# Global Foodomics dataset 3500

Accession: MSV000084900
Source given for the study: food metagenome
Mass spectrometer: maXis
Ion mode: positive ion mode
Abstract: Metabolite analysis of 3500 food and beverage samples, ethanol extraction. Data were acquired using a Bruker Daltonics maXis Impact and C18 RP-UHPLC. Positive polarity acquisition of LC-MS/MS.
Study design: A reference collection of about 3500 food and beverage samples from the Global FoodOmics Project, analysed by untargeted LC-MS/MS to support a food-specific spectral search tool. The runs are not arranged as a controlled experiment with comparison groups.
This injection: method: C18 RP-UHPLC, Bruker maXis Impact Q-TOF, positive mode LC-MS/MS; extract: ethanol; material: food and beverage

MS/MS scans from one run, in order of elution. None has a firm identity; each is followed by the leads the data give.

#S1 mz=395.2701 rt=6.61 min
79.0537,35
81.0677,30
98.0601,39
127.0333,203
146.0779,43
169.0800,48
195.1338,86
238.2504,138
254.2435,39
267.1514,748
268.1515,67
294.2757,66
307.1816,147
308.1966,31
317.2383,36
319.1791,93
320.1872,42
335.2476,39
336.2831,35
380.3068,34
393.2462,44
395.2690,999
Tentative composition C25H35N2O2+.

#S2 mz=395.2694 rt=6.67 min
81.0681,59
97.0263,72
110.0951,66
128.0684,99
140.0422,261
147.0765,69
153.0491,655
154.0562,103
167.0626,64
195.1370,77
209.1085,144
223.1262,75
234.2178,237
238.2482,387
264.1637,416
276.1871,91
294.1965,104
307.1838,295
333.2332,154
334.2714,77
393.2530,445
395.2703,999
Low-mass fragments fit 110.0951 C7H12N+.

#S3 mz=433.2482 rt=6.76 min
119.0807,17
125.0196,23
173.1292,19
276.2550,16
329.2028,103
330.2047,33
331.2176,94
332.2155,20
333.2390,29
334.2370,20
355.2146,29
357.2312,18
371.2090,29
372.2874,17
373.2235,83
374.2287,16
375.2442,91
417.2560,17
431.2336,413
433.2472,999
Tentative composition C23H36NaO6+. What was isolated is the M+2 isotope of that ion.

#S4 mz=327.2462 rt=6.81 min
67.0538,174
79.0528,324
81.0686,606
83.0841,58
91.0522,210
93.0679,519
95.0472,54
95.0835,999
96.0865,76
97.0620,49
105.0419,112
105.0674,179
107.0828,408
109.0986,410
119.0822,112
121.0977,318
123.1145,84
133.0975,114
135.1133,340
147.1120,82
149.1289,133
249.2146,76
Low-mass fragments fit 83.0841 C6H11+, 81.0686 C6H9+, 67.0538 C5H7+.

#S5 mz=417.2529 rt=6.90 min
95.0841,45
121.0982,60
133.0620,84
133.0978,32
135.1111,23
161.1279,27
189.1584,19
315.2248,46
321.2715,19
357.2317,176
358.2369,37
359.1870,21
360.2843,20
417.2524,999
Low-mass fragments fit 135.1111 C5H15N2O2+, 95.0841 C7H11+.

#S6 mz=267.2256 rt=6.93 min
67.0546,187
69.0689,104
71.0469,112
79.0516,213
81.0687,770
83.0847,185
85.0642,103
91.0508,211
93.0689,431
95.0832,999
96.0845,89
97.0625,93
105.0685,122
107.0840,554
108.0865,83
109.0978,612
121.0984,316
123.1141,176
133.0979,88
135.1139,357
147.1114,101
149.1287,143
Low-mass fragments fit 67.0546 C5H7+.

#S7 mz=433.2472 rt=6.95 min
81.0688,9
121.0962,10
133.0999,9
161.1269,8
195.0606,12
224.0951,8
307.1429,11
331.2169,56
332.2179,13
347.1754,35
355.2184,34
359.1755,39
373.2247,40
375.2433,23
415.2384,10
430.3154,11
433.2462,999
Neutral losses: C2H4O2 to 373.2247. Low-mass fragments fit 133.0999 C10H13+, 121.0962 C4H13N2O2+, 81.0688 C6H9+.

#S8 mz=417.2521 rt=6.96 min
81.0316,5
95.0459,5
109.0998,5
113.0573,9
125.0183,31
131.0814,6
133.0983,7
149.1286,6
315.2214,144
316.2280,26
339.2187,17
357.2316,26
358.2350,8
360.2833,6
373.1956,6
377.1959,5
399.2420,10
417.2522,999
Formula candidates: C23H39NaO3P+ (75% of fragment height).

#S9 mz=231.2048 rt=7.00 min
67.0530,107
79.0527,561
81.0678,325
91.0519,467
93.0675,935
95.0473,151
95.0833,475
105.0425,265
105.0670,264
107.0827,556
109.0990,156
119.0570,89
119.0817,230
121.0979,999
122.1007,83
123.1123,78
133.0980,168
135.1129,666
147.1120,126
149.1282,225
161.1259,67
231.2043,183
Low-mass fragments fit 147.1120 C6H15N2O2+.

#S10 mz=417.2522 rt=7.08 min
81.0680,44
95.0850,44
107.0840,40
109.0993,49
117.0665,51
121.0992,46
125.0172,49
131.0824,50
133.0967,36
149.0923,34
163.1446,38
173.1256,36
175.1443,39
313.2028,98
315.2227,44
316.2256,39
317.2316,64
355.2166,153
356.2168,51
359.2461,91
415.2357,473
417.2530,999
Low-mass fragments fit 95.0850 C7H11+.

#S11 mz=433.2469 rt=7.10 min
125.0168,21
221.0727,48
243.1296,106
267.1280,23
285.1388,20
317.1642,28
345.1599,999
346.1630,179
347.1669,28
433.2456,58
Formula candidates: C19H37N4O5S+ (85% of fragment height).

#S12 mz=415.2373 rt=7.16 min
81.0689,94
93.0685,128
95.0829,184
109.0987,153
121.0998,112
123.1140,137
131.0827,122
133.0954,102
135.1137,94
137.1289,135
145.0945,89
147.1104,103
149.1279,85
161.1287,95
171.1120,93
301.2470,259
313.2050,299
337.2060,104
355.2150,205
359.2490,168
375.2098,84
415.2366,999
Neutral losses: C2H4O2 to 355.2150. Low-mass fragments fit 133.0954 C5H13N2O2+, 121.0998 C9H13+, 93.0685 C7H9+, 81.0689 C6H9+.

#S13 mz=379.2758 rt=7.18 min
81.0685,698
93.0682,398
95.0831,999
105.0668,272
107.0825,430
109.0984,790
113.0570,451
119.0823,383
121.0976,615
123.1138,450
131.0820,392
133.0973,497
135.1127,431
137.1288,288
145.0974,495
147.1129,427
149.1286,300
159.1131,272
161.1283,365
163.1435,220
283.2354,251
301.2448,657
No annotation.

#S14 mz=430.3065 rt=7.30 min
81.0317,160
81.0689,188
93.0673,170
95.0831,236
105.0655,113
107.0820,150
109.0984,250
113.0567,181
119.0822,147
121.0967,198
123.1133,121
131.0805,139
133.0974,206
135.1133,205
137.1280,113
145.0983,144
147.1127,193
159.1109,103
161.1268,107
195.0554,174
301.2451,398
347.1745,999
Low-mass fragments fit 131.0805 C5H11N2O2+, 81.0689 C6H9+.

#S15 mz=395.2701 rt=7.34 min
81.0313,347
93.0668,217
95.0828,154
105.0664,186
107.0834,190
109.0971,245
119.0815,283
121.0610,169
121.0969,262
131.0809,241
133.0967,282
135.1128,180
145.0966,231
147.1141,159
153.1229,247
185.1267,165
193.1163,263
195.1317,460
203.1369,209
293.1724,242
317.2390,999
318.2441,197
No annotation.

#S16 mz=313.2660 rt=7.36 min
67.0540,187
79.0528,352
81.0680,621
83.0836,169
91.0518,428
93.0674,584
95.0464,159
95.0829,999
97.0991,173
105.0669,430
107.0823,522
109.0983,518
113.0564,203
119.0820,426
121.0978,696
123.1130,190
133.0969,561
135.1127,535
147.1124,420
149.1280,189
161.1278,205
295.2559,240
Low-mass fragments fit 67.0540 C5H7+.

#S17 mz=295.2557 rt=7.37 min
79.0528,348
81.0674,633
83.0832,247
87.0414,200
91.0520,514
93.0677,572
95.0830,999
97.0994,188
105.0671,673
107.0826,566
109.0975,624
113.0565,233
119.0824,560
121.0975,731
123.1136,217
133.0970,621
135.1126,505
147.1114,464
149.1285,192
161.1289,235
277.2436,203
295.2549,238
Neutral losses: H2O to 277.2436.

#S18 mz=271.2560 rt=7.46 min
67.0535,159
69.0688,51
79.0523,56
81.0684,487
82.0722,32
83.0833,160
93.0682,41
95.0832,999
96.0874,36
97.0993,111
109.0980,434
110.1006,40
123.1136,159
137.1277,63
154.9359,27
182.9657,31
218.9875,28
Low-mass fragments fit 69.0688 C5H9+, 67.0535 C5H7+.

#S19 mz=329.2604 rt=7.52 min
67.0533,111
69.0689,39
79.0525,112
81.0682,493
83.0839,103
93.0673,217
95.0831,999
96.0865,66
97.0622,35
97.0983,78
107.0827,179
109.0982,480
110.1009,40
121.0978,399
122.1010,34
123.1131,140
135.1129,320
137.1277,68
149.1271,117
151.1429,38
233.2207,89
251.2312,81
Low-mass fragments fit 67.0533 C5H7+.

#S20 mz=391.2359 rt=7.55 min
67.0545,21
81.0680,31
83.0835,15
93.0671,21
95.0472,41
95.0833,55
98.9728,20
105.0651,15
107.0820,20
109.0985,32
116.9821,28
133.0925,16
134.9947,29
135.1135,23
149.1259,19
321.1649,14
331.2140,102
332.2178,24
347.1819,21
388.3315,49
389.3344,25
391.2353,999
Neutral losses: C2H4O2 to 331.2140. Low-mass fragments fit 105.0651 C3H9N2O2+, 67.0545 C5H7+.

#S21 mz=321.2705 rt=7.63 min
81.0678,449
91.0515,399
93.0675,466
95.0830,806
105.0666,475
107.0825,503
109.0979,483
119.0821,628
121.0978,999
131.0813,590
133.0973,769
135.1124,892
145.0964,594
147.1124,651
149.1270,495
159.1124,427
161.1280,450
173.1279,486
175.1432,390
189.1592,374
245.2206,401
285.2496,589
No confident match or formula.

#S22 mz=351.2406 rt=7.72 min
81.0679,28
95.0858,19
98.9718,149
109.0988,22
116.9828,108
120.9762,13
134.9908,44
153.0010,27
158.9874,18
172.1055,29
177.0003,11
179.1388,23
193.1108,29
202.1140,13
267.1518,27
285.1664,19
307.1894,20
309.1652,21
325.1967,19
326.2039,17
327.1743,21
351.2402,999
Low-mass fragments fit 95.0858 C7H11+.
